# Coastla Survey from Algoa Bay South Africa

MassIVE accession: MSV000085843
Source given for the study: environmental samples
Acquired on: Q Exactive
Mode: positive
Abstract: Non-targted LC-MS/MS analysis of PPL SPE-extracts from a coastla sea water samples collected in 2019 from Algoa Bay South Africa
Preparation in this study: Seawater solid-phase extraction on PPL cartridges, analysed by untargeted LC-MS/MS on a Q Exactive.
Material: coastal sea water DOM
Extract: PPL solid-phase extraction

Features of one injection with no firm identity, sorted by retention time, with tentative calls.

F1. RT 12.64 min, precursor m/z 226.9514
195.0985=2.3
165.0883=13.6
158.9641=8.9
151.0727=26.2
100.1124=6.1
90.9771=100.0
Probably not a sample metabolite as such: salt cluster ion, C3H3O6Na4+. A better scan would help confirm this. (p = 0.95)

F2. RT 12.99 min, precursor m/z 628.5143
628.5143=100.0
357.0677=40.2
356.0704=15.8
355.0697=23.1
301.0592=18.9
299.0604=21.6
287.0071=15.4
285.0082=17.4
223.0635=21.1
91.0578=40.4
Ion formula C36H70NO7+; adduct and structure open.

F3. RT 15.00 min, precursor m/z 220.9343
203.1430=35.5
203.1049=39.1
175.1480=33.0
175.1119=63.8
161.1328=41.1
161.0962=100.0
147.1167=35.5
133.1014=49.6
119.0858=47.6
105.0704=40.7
Not annotated.
